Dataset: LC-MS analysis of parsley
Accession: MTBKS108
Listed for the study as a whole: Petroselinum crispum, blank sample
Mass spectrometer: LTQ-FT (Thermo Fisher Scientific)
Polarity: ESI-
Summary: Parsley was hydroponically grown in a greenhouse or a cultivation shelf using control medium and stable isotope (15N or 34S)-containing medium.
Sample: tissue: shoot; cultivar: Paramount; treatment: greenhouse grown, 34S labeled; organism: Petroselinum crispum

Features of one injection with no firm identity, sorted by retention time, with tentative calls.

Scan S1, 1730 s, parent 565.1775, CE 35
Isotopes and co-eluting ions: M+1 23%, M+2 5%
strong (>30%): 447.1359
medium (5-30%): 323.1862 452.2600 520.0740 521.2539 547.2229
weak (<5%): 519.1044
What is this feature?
Tentative composition C23H33O16-. Estimated probability 0.52.
Peaks:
323.1862 C18H27O5-
447.1359 C15H27O15- (C8H6O lost)

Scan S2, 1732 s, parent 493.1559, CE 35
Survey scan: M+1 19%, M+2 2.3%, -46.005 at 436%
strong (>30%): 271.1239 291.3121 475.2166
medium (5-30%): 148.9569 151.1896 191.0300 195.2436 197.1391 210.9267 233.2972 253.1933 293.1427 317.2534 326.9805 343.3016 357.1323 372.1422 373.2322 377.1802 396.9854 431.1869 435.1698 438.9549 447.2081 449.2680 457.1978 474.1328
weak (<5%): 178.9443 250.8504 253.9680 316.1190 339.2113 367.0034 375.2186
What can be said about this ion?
Tentative composition C20H29O14-. Much of the strong signal is not assigned to this ion.

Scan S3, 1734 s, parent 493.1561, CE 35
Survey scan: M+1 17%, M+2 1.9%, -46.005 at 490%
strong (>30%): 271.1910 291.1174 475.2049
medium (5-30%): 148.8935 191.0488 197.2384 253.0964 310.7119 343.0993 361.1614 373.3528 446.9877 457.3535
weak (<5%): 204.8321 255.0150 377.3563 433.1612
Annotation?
Tentative composition C20H29O14-. This scan alone may not settle the call. Much of the strong signal is not assigned to this ion.

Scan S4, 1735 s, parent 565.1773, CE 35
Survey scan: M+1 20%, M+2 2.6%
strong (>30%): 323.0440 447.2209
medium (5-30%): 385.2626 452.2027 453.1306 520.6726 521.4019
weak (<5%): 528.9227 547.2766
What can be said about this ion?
Tentative composition C23H33O16-. This scan alone may not settle the call. Much of the strong signal is not assigned to this ion.

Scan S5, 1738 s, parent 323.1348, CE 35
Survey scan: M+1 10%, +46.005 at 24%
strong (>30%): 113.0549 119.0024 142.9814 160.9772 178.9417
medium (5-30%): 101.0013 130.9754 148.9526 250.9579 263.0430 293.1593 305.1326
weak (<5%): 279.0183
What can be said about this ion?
Tentative composition C13H23O9-. This scan alone may not settle the call. Much of the strong signal is not assigned to this ion.

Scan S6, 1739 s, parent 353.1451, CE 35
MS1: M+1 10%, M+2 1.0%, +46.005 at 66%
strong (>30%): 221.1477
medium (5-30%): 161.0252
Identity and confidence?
Tentative composition C14H25O10-. This scan alone may not settle the call. Much of the strong signal is not assigned to this ion.

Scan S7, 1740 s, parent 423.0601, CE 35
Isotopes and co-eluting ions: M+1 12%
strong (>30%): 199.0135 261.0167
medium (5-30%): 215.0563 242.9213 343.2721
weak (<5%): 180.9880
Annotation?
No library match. Candidate ion formulas, none certain: C19H20ClN2O3S2-, score 0.22.

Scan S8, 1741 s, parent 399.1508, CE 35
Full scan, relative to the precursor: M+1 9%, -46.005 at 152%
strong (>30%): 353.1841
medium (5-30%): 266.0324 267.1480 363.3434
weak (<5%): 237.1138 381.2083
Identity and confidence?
Tentative composition C15H27O12-. This ion alone may not settle the call. Much of the strong signal is not assigned to this ion.

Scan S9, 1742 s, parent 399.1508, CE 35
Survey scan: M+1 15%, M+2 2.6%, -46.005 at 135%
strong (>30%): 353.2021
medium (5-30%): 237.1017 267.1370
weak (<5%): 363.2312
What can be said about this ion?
Tentative composition C15H27O12-. This ion alone may not settle the call. Much of the strong signal is not assigned to this ion.

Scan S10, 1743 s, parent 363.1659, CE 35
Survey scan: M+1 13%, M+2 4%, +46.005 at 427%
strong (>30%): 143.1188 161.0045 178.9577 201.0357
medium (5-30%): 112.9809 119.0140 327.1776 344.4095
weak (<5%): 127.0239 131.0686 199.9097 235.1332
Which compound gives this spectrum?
Tentative composition C16H27O9-. This ion alone may not settle the call. Much of the strong signal is not assigned to this ion.

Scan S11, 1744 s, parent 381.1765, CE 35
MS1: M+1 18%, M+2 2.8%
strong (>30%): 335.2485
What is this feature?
Tentative composition C16H29O10-. This scan alone may not settle the call. Much of the strong signal is not assigned to this ion.

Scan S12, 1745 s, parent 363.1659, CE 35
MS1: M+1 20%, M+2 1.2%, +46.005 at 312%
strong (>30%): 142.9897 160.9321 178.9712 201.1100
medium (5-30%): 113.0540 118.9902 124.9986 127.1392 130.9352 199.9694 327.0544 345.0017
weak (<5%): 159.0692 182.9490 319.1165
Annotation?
Tentative composition C16H27O9-. This ion alone may not settle the call. Much of the strong signal is not assigned to this ion.

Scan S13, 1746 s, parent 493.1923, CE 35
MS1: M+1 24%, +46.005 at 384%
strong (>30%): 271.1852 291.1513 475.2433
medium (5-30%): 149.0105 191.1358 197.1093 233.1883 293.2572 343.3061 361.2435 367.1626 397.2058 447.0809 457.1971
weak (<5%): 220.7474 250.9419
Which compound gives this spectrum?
Tentative composition C21H33O13-. This ion alone may not settle the call. Much of the strong signal is not assigned to this ion.

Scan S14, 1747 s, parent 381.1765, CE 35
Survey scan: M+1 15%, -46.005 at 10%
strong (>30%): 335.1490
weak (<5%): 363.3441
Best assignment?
Tentative composition C16H29O10-. This scan alone may not settle the call. Much of the strong signal is not assigned to this ion.

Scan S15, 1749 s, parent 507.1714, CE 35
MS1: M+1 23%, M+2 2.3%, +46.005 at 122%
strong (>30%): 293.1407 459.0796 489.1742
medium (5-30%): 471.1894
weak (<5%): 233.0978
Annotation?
Tentative composition C19H30F3O12-. This ion alone may not settle the call. Much of the strong signal is not assigned to this ion.

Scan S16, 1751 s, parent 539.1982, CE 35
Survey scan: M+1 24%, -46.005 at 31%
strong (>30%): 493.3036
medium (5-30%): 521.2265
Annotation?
Tentative composition C22H35O15-. This scan alone may not settle the call. Much of the strong signal is not assigned to this ion.
